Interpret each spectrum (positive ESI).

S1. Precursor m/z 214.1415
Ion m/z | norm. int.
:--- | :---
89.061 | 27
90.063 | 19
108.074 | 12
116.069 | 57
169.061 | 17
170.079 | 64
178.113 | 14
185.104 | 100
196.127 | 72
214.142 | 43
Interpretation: Tentative composition C11H20NO3+. This scan alone may not settle the call. Retention 57 s.

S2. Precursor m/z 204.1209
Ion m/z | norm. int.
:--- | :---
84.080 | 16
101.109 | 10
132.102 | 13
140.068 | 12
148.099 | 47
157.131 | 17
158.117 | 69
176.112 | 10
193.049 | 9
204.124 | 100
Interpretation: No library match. No confident formula. Fragments with one fitting formula: 132.102 C6H14NO2+, 84.080 C5H10N+. Retention 58 s.

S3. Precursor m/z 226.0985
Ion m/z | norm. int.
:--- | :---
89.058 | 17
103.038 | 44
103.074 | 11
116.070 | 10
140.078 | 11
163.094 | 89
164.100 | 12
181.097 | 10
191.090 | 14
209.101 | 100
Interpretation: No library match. No confident formula. Retention 60 s.

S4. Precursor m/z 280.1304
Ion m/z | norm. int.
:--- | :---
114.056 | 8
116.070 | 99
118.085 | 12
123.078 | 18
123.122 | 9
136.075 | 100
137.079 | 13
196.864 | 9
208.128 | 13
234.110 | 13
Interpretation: Tentative composition C18H18NO2+. This scan alone may not settle the call. (p = 0.64). Retention 72 s.
Peak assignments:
- 116.070 = C5H10NO2+ (C13H8 lost)
- 123.078 = C8H11O+ (C10H7NO lost)
- 136.075 = C8H10NO+ (C10H8O lost)

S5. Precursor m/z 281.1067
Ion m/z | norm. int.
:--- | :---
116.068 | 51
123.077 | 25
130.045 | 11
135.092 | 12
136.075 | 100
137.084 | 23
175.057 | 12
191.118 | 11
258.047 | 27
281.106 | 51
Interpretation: [M+H]+ of C12H16N4O2S; best candidate, uncertain: Cc1ncc(Cn2c(C)c(CCO)sc2=O)c(N)n1. This scan alone may not settle the call. (p = 0.57). Retention 76 s.
Peak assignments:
- 135.092 = C8H11N2+ (C4H6N2O2S lost)
- 136.075 = C8H10NO+ (C4H7N3OS lost)
- 191.118 = C11H15N2O+ (CH2N2OS lost)
- 281.106 = C12H17N4O2S+ (precursor)
Ranked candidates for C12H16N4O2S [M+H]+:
- Cc1ncc(Cn2c(C)c(CCO)sc2=O)c(N)n1 (0.57)
- not listed (0.43)

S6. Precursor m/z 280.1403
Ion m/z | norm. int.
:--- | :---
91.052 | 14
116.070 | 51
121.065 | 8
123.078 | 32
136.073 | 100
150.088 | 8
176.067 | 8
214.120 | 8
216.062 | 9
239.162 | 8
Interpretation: Tentative composition C11H22NO7+. This scan alone may not settle the call. (p = 0.74). Retention 77 s.
Peak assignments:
- 116.070 = C5H10NO2+ (C6H12O5 lost)
- 121.065 = C8H9O+ (C3H13NO6 lost)

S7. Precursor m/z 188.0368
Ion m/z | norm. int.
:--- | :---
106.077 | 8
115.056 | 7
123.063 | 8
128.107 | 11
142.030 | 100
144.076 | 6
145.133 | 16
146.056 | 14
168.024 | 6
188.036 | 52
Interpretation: Tentative composition C7H10NO3S+. (p = 0.55). Retention 79 s.
Peak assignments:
- 142.030 = C6H8NOS+ (CH2O2 lost)
- 188.036 = C7H10NO3S+ (precursor)
Ranked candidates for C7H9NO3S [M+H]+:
- O=C1CCC2(C(=O)O)SCCN12 (0.13)
- not listed (0.87)

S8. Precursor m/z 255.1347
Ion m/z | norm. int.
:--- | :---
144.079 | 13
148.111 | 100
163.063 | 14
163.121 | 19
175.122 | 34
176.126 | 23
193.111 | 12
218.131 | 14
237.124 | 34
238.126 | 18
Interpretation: [M+H]+ of C12H18N2O4; best candidate, uncertain: pyrraline, NC(CCCCn1c(C=O)ccc1CO)C(=O)O. Likely class: Carboxylic acids and derivatives. This scan alone may not settle the call. (p = 0.61). Retention 79 s.
Peak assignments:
- 144.079 = C10H10N+ (C2H9NO4 lost)
- 148.111 = C10H14N+ (C2H5NO4 lost)
- 163.121 = C10H15N2+ (C2H4O4 lost)
- 175.122 = C11H15N2+ (CH4O4 lost)
Ranked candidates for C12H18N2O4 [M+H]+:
- pyrraline, NC(CCCCn1c(C=O)ccc1CO)C(=O)O (0.61)
- not listed (0.39)

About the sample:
Species: Homo sapiens
Instrument: maXis
Study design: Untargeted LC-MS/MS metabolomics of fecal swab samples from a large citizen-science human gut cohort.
Material: feces
Clinical group: unhealthy (not otherwise specified)
Extract: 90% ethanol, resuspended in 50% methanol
Study: AmericanGut3K dataset
MassIVE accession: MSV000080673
